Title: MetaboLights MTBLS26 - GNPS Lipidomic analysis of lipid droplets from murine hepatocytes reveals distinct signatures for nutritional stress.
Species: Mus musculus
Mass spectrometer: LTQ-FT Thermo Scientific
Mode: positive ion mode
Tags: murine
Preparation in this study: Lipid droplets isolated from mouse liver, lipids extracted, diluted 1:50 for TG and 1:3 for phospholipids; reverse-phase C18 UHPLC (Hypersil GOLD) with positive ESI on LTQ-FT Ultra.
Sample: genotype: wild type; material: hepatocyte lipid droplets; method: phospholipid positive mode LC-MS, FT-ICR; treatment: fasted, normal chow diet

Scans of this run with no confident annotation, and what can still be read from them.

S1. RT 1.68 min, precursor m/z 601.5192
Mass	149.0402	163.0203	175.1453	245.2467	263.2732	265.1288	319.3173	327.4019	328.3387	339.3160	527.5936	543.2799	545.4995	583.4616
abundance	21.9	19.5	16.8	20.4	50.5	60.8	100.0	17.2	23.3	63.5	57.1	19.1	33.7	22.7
Tentative composition C39H69O4+. This scan alone may not settle the call. Some main peaks are unassigned, so the spectrum may be mixed.

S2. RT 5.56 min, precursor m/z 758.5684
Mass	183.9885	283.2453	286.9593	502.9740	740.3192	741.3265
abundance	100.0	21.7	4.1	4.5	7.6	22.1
Tentative composition C42H81NO8P+.

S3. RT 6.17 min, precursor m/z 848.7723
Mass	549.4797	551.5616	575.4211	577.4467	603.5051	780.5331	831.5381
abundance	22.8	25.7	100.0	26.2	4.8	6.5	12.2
Tentative composition C53H102NO6+. Some main peaks are unassigned, so the spectrum may be mixed.

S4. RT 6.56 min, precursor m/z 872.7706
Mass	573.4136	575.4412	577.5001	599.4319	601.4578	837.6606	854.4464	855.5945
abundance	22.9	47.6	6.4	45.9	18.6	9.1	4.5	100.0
Tentative composition C55H102NO6+. Some main peaks are unassigned, so the spectrum may be mixed.

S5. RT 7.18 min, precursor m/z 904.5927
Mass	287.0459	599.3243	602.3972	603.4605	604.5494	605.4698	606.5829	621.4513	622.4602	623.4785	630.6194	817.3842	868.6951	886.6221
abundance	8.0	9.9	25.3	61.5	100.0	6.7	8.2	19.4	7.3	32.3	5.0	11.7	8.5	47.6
Tentative composition C47H87NO13P+. Confidence 0.57.
Assigned peaks: 287.0459 C15H12O4P+; 599.3243 C27H52O12P+; 602.3972 C28H61NO10P+; 603.4605 C37H63O6+; 604.5494 C35H74NO6+; 605.4698 C37H66O4P+; 606.5829 C39H76NO3+; 622.4602 C36H65NO5P+; 630.6194 C42H80NO2+

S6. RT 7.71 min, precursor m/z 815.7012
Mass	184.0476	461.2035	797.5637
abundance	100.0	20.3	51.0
Tentative composition C47H96N2O6P+.

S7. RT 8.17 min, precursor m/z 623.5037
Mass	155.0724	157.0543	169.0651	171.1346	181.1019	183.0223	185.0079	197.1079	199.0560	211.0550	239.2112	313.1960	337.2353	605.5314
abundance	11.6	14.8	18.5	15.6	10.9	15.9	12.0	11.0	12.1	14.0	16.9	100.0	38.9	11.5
Tentative composition C41H67O4+.
Assigned peaks: 169.0651 C12H9O+; 181.1019 C14H13+; 313.1960 C24H25+; 337.2353 C20H33O4+

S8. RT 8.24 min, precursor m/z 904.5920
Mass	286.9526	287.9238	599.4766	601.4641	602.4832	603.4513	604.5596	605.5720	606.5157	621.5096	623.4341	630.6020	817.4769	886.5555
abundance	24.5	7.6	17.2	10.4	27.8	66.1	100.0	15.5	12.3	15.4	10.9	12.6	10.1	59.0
Tentative composition C47H87NO13P+. Confidence 0.57.
Assigned peaks: 599.4766 C35H68O5P+; 621.5096 C38H69O6+

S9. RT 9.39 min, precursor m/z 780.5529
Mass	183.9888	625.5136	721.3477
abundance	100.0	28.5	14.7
Tentative composition C44H79NO8P+.

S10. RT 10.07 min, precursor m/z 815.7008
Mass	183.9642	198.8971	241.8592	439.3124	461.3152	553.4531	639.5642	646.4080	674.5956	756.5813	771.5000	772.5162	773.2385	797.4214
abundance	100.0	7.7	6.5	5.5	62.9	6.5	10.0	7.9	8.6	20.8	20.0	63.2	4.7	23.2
Tentative composition C47H96N2O6P+. This scan alone may not settle the call. Some main peaks are unassigned, so the spectrum may be mixed.

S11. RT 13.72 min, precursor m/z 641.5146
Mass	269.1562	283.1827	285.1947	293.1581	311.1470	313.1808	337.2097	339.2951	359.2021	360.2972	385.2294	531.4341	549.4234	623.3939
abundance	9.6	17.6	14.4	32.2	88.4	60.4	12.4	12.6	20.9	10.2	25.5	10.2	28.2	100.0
Tentative composition C39H70NaO5+. This ion alone may not settle the call. Some main peaks are unassigned, so the spectrum may be mixed.

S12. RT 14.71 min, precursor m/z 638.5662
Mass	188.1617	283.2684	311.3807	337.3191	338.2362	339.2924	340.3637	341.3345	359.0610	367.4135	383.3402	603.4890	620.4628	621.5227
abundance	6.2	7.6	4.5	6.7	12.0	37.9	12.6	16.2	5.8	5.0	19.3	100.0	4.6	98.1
Tentative composition C39H76NO5+. Some main peaks are unassigned, so the spectrum may be mixed.

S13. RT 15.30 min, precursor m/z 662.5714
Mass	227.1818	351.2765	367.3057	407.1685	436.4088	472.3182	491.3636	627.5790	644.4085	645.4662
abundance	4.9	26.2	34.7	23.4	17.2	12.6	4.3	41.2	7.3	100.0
Tentative composition C41H76NO5+. Some main peaks are unassigned, so the spectrum may be mixed.

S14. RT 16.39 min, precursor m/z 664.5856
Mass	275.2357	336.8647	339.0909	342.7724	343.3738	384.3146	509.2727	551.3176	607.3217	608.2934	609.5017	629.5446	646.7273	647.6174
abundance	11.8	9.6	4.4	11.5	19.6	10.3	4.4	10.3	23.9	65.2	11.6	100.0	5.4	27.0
Tentative composition C41H78NO5+.

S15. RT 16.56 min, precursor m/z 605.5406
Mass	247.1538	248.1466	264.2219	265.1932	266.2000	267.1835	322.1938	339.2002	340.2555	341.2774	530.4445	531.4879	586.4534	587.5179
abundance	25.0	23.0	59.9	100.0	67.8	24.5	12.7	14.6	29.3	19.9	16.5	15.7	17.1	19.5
Tentative composition C39H71O4+. What was isolated is the M+2 isotope of that ion.

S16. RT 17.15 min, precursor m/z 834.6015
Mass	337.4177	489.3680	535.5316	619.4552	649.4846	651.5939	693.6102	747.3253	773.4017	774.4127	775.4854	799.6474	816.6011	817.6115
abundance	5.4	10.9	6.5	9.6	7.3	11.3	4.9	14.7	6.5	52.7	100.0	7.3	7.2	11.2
Tentative composition C46H86NNaO8P+. This ion alone may not settle the call. Some main peaks are unassigned, so the spectrum may be mixed.

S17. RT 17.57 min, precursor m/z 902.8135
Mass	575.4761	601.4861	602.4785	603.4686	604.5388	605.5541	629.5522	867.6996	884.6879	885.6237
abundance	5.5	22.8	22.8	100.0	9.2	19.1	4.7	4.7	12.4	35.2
Tentative composition C57H108NO6+. Some main peaks are unassigned, so the spectrum may be mixed.

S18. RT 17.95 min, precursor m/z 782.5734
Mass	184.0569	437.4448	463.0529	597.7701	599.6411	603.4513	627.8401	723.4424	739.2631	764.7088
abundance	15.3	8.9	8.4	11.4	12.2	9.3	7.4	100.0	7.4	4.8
Tentative composition C44H81NO8P+. Some main peaks are unassigned, so the spectrum may be mixed.

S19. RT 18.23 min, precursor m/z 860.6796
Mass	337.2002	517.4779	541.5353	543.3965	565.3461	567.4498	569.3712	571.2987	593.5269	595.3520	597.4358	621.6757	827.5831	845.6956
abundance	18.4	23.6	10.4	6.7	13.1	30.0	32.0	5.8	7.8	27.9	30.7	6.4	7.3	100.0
Tentative composition C55H90NO6+. Confidence 0.57.
Assigned peaks: 337.2002 C19H29O5+; 541.5353 C38H69O+; 593.5269 C41H69O2+

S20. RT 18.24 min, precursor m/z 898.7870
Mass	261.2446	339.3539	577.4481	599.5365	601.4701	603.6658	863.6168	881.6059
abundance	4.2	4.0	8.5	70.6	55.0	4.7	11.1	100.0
Tentative composition C57H104NO6+. Confidence 0.57.
Assigned peaks: 577.4481 C35H61O6+; 599.5365 C40H71O3+

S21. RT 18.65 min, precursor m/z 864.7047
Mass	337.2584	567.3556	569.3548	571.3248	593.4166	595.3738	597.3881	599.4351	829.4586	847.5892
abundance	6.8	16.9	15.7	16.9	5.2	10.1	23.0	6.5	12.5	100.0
Tentative composition C55H94NO6+. This scan alone may not settle the call. Some main peaks are unassigned, so the spectrum may be mixed.

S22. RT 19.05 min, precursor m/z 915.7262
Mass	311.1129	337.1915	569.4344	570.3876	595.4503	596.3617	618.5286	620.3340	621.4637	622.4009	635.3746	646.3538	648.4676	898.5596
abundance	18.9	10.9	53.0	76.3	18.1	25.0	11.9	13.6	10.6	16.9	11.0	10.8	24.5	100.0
Tentative composition C59H96NO6+. What was isolated is the M+1 isotope of that ion. Confidence 0.65.

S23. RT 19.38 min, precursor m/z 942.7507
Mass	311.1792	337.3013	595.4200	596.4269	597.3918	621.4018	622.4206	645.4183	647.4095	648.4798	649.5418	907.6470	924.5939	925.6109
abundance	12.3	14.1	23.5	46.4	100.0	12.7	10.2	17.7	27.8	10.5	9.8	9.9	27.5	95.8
Tentative composition C61H98NO6+. What was isolated is the M+2 isotope of that ion. Confidence 0.62.

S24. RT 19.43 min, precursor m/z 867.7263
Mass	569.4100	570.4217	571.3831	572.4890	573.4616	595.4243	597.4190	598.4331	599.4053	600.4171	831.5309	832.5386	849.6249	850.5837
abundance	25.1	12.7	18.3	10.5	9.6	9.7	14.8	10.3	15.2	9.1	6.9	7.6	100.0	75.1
Tentative composition C55H96NO6+. What was isolated is the M+1 isotope of that ion.

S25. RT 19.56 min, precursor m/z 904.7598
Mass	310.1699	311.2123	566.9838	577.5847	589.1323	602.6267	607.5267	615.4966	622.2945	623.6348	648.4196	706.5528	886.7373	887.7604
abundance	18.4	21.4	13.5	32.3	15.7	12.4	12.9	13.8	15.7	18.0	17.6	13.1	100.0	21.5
Tentative composition C55H102NO8+. Confidence 0.57.
Assigned peaks: 602.6267 C41H80NO+; 607.5267 C38H71O5+; 615.4966 C39H67O5+; 623.6348 C41H83O3+

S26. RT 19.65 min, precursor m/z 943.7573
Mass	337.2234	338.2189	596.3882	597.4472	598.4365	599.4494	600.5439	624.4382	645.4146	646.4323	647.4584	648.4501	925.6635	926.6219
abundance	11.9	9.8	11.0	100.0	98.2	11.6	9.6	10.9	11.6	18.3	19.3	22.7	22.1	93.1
Tentative composition C61H100NO6+.

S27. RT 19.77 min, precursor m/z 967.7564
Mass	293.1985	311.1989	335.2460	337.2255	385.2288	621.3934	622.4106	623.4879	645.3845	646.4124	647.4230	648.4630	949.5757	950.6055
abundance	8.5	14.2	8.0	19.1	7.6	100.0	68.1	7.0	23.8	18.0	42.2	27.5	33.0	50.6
Tentative composition C63H100NO6+. What was isolated is the M+1 isotope of that ion.

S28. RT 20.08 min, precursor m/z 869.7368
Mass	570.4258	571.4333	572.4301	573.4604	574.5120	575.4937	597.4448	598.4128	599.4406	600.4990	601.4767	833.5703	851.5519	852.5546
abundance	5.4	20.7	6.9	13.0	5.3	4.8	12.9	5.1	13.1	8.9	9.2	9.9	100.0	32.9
Tentative composition C55H98NO6+. What was isolated is the M+1 isotope of that ion.

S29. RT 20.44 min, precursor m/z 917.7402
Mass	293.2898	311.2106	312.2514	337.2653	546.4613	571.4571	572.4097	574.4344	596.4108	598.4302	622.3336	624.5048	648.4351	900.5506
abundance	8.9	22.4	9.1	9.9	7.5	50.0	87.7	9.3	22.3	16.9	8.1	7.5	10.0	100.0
Tentative composition C59H98NO6+. What was isolated is the M+1 isotope of that ion. Confidence 0.79.
